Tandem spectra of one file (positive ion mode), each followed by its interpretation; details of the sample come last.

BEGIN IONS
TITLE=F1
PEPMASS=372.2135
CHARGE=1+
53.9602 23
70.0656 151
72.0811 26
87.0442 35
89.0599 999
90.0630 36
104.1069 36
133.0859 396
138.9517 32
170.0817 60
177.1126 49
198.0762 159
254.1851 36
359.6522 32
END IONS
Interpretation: Tentative composition C17H30N3O6+. Another ion of the same compound would help confirm this. Elutes at 2.4 min.
Annotated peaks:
70.0656 C4H8N+
89.0599 C4H9O2+
133.0859 C6H13O3+
170.0817 C8H12NO3+
177.1126 C8H17O4+ (C9H13N3O2 lost)
198.0762 C9H12NO4+ (C8H18N2O2 lost)

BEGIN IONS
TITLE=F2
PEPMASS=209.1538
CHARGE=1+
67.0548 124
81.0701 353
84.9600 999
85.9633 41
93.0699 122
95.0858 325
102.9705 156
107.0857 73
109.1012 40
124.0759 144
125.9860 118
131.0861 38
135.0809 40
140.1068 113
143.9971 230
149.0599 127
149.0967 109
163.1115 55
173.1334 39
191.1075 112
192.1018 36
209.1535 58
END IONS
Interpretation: Composition C13H21O2+; not identified further. Much of the strong signal is not assigned to this ion. Elutes at 3.0 min.

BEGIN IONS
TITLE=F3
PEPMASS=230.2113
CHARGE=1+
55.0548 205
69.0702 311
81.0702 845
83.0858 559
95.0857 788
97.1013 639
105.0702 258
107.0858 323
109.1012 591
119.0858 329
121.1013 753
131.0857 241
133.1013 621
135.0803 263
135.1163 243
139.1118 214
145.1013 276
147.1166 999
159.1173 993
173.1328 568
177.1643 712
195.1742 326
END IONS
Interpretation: Ion C13H28NO2+, likely [M+NH4]+ of C13H24O2; structure open. Elutes at 4.4 min.
Annotated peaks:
55.0548 C4H7+ (C9H21NO2 lost)
69.0702 C5H9+ (C8H19NO2 lost)
81.0702 C6H9+ (C7H19NO2 lost)
83.0858 C6H11+ (C7H17NO2 lost)
95.0857 C7H11+ (C6H17NO2 lost)
97.1013 C7H13+ (C6H15NO2 lost)
105.0702 C8H9+ (C5H19NO2 lost)
107.0858 C8H11+ (C5H17NO2 lost)
109.1012 C8H13+ (C5H15NO2 lost)
119.0858 C9H11+ (C4H17NO2 lost)
121.1013 C9H13+ (C4H15NO2 lost)
135.1163 C10H15+ (C3H13NO2 lost)
177.1643 C13H21+ (2 H2O + NH3 lost)
195.1742 C13H23O+ (H2O + NH3 lost)

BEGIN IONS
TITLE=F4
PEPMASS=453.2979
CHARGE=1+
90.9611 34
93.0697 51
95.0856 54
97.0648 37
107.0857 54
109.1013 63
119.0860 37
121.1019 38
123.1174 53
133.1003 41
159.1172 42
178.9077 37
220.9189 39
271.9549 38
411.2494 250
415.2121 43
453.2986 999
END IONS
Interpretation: Tentative composition C27H42NaO4+. Elutes at 4.9 min.
Chance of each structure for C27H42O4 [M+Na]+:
3beta-hydroxycholest-5-en-7-one-26-oate, CC(CCCC(C)C1CCC2C3C(=O)C=C4CC(O)CCC4(C)C3CCC12C)C(=O)O, p=0.06
Cryptogenin, CC(CO)CCC(=O)C(C)C1C(=O)CC2C3CC=C4CC(O)CCC4(C)C3CCC21C, p=0.04
not listed, p=0.90
Annotated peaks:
93.0697 C7H9+
95.0856 C7H11+
97.0648 C6H9O+
107.0857 C8H11+
109.1013 C8H13+
119.0860 C9H11+
121.1019 C9H13+
123.1174 C9H15+
159.1172 C12H15+
411.2494 C24H36NaO4+ (C3H6 lost)
453.2986 C27H42NaO4+ precursor

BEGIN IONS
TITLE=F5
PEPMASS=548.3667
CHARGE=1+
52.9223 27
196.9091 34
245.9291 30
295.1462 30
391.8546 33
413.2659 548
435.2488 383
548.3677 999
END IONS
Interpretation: Candidate ion formulas, none certain: C28H51N3NaO6+, score 0.11. Elutes at 5.4 min.

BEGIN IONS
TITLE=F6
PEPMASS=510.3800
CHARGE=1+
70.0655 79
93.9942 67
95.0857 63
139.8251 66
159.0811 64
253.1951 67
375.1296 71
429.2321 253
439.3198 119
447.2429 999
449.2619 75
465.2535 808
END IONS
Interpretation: Fragments with one fitting formula: 95.0857 C7H11+, 70.0655 C4H8N+. Elutes at 5.4 min.

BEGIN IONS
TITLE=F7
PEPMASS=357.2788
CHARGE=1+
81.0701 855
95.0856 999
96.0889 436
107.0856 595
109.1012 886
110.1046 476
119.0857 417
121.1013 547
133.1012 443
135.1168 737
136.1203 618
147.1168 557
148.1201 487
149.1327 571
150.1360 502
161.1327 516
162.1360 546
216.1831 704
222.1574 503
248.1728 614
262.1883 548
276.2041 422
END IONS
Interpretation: Composition C24H37O2+; not identified further. May be an in-source fragment. Much of the strong signal is not assigned to this ion. Elutes at 5.8 min.

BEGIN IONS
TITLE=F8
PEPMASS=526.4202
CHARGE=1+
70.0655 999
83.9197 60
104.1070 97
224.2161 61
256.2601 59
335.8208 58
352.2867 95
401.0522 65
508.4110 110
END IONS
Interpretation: Losses from the precursor: H2O to 508.4110. Fragments with one fitting formula: 104.1070 C5H14NO+, 70.0655 C4H8N+. Often a marker: 70.0655 (proline immonium); isomers are possible. Candidate ion formulas, none certain: C29H56N3O5+, score 0.27. Elutes at 5.9 min.

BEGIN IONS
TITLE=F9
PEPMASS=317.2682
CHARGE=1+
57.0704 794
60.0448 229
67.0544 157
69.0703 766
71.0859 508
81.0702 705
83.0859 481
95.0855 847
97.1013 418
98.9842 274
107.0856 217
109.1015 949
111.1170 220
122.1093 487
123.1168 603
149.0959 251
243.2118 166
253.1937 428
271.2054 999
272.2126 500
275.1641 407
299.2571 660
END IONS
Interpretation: Composition C18H37O4+; not identified further. Elutes at 6.3 min.
Annotated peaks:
57.0704 C4H9+
67.0544 C5H7+
69.0703 C5H9+
71.0859 C5H11+
81.0702 C6H9+
83.0859 C6H11+
95.0855 C7H11+
97.1013 C7H13+
107.0856 C8H11+
109.1015 C8H13+
111.1170 C8H15+
123.1168 C9H15+ (C9H22O4 lost)
149.0959 C10H13O+ (C8H24O3 lost)

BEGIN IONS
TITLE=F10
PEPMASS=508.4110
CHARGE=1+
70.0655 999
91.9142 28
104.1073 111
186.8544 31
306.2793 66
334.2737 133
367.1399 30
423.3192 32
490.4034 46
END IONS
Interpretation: Tentative composition C29H54N3O4+. Elutes at 7.3 min.
Annotated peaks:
70.0655 C4H8N+
104.1073 C5H14NO+
306.2793 C20H36NO+
334.2737 C21H36NO2+ (C8H18N2O2 lost)

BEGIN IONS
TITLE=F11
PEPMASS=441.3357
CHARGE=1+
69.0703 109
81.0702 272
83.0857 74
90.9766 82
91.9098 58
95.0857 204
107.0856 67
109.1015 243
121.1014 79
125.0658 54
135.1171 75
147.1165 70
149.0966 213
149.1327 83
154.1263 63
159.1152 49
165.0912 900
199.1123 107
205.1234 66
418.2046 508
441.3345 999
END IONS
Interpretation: [M+H]+ of C29H44O3; a weak lead is 13'-hydroxy-alpha-tocotrienol, CC(=CCCC(C)=CCCC(C)=CCCC1(C)CCc2c(C)c(O)c(C)c(C)c2O1)CO or something close to it. Class: Prenol lipids. Elutes at 7.9 min.
Chance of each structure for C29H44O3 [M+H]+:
13'-hydroxy-alpha-tocotrienol, CC(=CCCC(C)=CCCC(C)=CCCC1(C)CCc2c(C)c(O)c(C)c(C)c2O1)CO, p=0.17
Vatiquinone, CC(C)=CCCC(C)=CCCC(C)=CCCC(C)(O)CCC1=C(C)C(=O)C(C)=C(C)C1=O, p=0.06
not listed, p=0.77
Annotated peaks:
69.0703 C5H9+
81.0702 C6H9+
83.0857 C6H11+
95.0857 C7H11+
107.0856 C8H11+
109.1015 C8H13+
121.1014 C9H13+
135.1171 C10H15+
147.1165 C11H15+
149.0966 C10H13O+
149.1327 C11H17+
165.0912 C10H13O2+
199.1123 C14H15O+
205.1234 C13H17O2+
441.3345 C29H45O3+ precursor

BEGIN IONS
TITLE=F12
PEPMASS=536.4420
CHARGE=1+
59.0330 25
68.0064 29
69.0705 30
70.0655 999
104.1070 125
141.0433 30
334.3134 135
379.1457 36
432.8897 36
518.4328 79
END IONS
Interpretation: Tentative composition C31H58N3O4+. Elutes at 8.0 min.
Annotated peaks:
70.0655 C4H8N+
104.1070 C5H14NO+
518.4328 C31H56N3O3+ (H2O lost)

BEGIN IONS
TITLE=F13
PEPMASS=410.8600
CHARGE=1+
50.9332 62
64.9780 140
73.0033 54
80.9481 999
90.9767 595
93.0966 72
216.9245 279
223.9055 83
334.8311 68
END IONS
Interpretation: Reads as inorganic or metal-containing ion. Elutes at 11.8 min.

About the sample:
Species: Rattus norvegicus
Mass spectrometer: Q Exactive
Preparation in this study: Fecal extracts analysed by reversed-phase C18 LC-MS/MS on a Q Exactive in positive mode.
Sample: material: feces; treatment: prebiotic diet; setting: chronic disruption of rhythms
Title: ONR Primary - Rat - fecal
